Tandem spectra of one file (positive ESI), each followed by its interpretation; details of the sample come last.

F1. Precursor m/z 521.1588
84.0817|41,95.0760|41,107.0545|48,118.0310|47 <C4H8NOS+>,124.0751|37,126.0539|43 <C6H8NO2+>,133.0233|41 <C3H5N2O4+>,136.0785|36,141.0986|43,144.0347|35,144.9939|46,145.0282|594 <C9H5O2+>,146.0322|71,149.0593|142 <C9H9O2+>,174.1041|40,176.9963|36,177.0549|999 <C10H9O3+>,178.0657|77,179.1093|35,184.0907|36,185.0978|56,187.1089|45,196.1137|35,201.1280|34,226.1478|55,245.1317|45,248.1176|49,265.1515|77,269.1265|39,329.1634|34,345.1140|46 <C19H21O4S+>,349.1750|39,351.2059|39,385.2018|39,394.2087|36,519.2862|49
Annotation: Best ion formula, uncertain: C24H29N2O9S+. Class: Cinnamic acids and derivatives. tR 4.0 min.

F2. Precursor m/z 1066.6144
104.1049|60,184.0725|102,476.3114|22,477.3065|25,494.3238|999 <C24H49NO7P+>,495.3240|351,496.3267|40,516.3065|65,517.3062|30,616.2396|20
Annotation: Best ion formula, uncertain: C56H94NO14P2+. This ion alone may not settle the call. tR 6.2 min.

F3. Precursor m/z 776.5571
99.0829|72,109.1026|53,124.9953|53,146.0028|52,164.0079|170,175.1382|58,184.0722|999,203.1720|52,299.0189|61,300.2897|63 <C18H38NO2+>,307.2979|97,385.2681|107,386.2836|54 <C28H36N+>,466.2981|52,594.5772|85,595.5826|79 <C42H75O+>,597.4917|122 <C42H63NO+•>,721.4836|78
Annotation: Best ion formula, uncertain: C45H79NO7P+. tR 9.9 min.

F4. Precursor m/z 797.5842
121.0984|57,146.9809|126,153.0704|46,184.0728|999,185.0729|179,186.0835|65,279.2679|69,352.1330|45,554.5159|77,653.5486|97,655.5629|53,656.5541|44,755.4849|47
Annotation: Best ion formula, uncertain: C45H83NO8P+. What was isolated is the M+1 isotope of that ion. tR 10.0 min.

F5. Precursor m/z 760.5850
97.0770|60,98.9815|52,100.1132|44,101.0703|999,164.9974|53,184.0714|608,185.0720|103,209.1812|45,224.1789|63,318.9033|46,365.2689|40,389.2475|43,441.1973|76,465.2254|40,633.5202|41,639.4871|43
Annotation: Ion formula C42H83NO8P+; adduct and structure open. This scan alone may not settle the call. Much of the strong signal is not assigned to this ion. tR 11.7 min.

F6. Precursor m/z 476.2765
91.0528|54,93.0682|158,95.0797|85,105.0718|145,107.0868|54,109.1018|81 <C8H13+>,119.0836|105,121.1003|209 <C9H13+>,133.1025|93,135.1016|48 <C6H15O3+>,137.1092|58,139.1135|52,139.1716|49,147.1149|55,161.1365|89,163.1448|82,175.1502|75,193.1592|48 <C13H21O+>,221.1985|52,245.2246|49,263.2376|127 <C18H31O+>,306.2758|85,311.2584|58 <C19H35O3+>,335.2665|73,337.2745|999,338.2715|125
Annotation: Tentatively the lipid LPE 18:3 (C23H42NO7P, [M+H]+). tR 13.3 min.

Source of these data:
Organism or sample type: Mus musculus
Instrument: maXis
Run details: material: colon; treatment: gavage of Taurocholic acid; health: healthy; method: C18 reverse phase, ESI positive, maXis Impact HD; extract: methanol-water (7:3); background: antibiotic treated (ampicillin, vancomycin, neomycin, metronidazole)
Study: Antibiotic Mice All Tissue
Tags: Antibiotics, Bile Acids, Mice tissue
